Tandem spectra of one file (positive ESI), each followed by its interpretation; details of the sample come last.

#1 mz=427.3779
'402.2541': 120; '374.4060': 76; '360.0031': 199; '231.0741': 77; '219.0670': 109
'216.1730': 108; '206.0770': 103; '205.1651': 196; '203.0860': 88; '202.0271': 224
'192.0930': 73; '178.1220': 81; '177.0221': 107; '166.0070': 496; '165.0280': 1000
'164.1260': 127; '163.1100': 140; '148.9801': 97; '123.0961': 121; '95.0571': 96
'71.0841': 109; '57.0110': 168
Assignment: Ion formula C26H51O4+; adduct and structure open. This scan alone may not settle the call. Much of the strong signal is not assigned to this ion. Retention 26.1 min.

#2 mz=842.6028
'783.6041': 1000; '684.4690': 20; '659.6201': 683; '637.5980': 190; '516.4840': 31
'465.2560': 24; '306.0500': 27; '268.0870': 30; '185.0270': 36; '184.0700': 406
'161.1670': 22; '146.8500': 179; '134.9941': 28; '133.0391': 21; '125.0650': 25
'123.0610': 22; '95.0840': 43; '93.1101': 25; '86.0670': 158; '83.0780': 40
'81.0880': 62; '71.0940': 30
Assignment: Ion formula probably C48H86NNaO7P+. This scan alone may not settle the call. Retention 26.1 min.

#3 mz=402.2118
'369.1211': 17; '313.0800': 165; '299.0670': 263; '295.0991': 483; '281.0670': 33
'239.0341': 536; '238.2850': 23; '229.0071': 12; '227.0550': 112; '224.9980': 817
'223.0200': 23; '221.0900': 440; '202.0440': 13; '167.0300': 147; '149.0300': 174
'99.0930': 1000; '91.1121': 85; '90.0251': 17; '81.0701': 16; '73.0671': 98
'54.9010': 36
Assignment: Likely siloxane background ion. This scan alone may not settle the call. Retention 26.2 min.

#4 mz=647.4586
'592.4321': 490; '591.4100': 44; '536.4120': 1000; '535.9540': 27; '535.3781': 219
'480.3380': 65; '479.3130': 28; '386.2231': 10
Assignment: Likely Irgafos 168, CC(C)(C)c1ccc(OP(Oc2ccc(C(C)(C)C)cc2C(C)(C)C)Oc2ccc(C(C)(C)C)cc2C(C)(C)C)c(C(C)(C)C)c1 (C42H63O3P, [M+H]+). This scan alone may not settle the call. Retention 26.2 min.
Ranked candidates for C42H63O3P [M+H]+: Irgafos 168, CC(C)(C)c1ccc(OP(Oc2ccc(C(C)(C)C)cc2C(C)(C)C)Oc2ccc(C(C)(C)C)cc2C(C)(C)C)c(C(C)(C)C)c1: 77%; none of these: 23%

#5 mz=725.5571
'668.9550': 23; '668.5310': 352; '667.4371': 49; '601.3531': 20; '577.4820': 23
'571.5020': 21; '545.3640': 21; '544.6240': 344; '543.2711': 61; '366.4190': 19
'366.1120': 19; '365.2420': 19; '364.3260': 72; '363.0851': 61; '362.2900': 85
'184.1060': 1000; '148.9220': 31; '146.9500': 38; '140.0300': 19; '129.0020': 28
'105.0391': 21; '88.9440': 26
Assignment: Ion formula probably C39H79N2NaO6P+. Retention 26.2 min.

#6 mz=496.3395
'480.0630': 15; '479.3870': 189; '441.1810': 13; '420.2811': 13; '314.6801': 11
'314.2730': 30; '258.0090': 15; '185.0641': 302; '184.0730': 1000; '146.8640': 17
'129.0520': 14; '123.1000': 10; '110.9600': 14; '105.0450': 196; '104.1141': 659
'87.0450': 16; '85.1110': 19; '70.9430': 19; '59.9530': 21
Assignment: Ion formula probably C24H51NO7P+. Retention 26.2 min.

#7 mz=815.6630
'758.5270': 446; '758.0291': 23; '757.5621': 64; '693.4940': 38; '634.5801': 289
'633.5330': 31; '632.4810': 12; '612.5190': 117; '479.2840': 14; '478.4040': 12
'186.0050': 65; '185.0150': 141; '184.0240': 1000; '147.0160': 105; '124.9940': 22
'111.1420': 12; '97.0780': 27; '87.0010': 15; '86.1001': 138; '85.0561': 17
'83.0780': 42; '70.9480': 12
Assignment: Ion formula probably C46H92N2O7P+. Retention 26.2 min.

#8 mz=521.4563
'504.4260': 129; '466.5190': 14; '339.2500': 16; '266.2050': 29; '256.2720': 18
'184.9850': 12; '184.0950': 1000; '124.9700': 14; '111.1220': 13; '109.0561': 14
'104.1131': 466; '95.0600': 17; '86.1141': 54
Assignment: Ion formula C33H61O4+; adduct and structure open. This scan alone may not settle the call. Much of the strong signal is not assigned to this ion. Retention 26.2 min.

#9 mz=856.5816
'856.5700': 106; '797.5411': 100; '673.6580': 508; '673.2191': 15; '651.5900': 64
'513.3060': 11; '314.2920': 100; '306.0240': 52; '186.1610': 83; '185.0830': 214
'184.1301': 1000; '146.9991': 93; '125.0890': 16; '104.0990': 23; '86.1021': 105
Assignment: Ion formula probably C48H84NNaO8P+. Class: Glycerophospholipids. This scan alone may not settle the call. Retention 26.2 min.

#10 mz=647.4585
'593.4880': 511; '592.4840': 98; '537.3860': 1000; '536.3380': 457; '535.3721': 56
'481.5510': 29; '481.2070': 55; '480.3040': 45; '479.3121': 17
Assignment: Likely Irgafos 168, CC(C)(C)c1ccc(OP(Oc2ccc(C(C)(C)C)cc2C(C)(C)C)Oc2ccc(C(C)(C)C)cc2C(C)(C)C)c(C(C)(C)C)c1 (C42H63O3P, [M+H]+). This scan alone may not settle the call. Retention 26.2 min.
Ranked candidates for C42H63O3P [M+H]+: Irgafos 168, CC(C)(C)c1ccc(OP(Oc2ccc(C(C)(C)C)cc2C(C)(C)C)Oc2ccc(C(C)(C)C)cc2C(C)(C)C)c(C(C)(C)C)c1: 77%; none of these: 23%

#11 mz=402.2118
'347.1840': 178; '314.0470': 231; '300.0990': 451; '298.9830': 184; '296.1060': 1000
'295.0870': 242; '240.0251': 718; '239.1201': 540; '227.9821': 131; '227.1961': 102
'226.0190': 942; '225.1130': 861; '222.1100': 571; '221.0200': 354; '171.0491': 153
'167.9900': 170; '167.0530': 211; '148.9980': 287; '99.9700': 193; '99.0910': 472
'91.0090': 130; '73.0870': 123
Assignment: Likely siloxane background ion. This scan alone may not settle the call. Retention 26.2 min.

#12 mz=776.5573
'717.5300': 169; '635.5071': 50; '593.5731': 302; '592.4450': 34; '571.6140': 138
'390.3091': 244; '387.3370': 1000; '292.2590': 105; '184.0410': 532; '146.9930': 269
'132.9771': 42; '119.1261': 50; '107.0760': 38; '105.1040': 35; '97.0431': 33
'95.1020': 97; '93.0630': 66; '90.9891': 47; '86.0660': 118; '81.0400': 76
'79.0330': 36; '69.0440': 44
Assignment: Ion formula C45H79NO7P+; adduct and structure open. This scan alone may not settle the call. Retention 26.2 min.

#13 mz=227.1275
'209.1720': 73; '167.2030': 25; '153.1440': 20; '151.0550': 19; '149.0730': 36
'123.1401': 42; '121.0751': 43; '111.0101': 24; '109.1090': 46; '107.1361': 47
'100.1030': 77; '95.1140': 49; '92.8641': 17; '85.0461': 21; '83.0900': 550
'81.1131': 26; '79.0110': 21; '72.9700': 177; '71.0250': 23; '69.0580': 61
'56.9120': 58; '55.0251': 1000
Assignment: Ion formula C12H19O4+; adduct and structure open. This scan alone may not settle the call. Much of the strong signal is not assigned to this ion. Retention 26.2 min.

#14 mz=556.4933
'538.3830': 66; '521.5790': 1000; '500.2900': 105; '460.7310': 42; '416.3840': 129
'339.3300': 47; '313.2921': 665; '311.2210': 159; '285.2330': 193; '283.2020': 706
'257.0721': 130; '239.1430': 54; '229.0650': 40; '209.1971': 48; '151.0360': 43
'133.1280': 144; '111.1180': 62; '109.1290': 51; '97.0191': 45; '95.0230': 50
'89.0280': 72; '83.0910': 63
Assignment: Ion formula C33H66NO5+; adduct and structure open. This scan alone may not settle the call. Much of the strong signal is not assigned to this ion. Retention 26.2 min.

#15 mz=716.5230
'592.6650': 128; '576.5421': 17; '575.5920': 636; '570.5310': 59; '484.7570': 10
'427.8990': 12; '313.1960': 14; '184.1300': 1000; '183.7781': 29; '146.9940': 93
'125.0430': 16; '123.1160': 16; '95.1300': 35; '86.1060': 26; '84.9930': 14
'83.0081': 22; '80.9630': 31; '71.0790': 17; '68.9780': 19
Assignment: Ion formula C39H75NO8P+; adduct and structure open. This scan alone may not settle the call. Much of the strong signal is not assigned to this ion. Retention 26.2 min.

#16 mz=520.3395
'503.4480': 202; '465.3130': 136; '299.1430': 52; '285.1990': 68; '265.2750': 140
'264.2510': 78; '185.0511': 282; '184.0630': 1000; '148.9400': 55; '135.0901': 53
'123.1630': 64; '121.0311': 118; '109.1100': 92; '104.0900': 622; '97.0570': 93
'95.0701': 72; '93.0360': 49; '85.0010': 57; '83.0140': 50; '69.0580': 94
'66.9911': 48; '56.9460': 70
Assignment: Ion formula probably C26H51NO7P+. This scan alone may not settle the call. Retention 26.2 min.

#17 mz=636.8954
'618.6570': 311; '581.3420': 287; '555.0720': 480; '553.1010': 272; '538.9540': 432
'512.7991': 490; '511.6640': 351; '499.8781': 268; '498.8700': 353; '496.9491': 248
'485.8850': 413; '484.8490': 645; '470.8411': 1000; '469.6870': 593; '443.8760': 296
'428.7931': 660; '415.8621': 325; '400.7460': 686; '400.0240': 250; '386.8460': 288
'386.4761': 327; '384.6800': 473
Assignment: Likely inorganic or metal-containing ion. Retention 26.2 min.

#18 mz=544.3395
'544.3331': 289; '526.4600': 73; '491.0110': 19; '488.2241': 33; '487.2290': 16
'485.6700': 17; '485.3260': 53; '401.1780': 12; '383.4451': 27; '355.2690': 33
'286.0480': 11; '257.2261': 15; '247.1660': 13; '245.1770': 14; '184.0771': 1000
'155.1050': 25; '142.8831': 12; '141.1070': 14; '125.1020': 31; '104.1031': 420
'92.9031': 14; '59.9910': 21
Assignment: Ion formula C28H51NO7P+; adduct and structure open. Retention 26.2 min.

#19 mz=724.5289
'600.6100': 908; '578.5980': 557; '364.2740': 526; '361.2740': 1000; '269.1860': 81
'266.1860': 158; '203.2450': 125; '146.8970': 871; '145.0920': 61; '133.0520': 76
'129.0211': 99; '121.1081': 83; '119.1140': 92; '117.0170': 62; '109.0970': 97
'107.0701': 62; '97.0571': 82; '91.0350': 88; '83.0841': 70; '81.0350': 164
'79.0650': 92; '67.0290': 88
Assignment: Ion formula probably C41H75NO7P+. Much of the strong signal is not assigned to this ion. Retention 26.2 min.

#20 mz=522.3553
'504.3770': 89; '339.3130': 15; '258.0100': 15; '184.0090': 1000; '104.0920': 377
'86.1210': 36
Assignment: Ion formula C26H53NO7P+; adduct and structure open. This scan alone may not settle the call. Retention 26.3 min.

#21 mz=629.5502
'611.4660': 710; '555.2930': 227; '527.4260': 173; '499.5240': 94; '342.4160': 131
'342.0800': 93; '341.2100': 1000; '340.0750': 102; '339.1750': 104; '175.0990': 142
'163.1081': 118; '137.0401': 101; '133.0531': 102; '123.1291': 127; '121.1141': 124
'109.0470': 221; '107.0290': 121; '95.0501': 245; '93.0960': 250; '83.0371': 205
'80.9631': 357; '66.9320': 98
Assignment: No confident formula. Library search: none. Retention 26.3 min.

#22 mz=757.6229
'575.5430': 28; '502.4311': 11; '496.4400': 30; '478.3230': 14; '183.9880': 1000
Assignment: Candidate ion formulas, none certain: C43H86N2O6P+ (92% of fragment height). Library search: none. Retention 26.3 min.

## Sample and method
Organism: Homo sapiens
Acquired on: Orbitrap Eclipse
Preparation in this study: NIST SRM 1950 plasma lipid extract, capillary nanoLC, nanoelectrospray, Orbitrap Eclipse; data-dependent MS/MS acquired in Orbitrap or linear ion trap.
This injection: method: MS/MS in quadrupole linear ion trap; material: plasma (NIST SRM 1950 reference material)
Data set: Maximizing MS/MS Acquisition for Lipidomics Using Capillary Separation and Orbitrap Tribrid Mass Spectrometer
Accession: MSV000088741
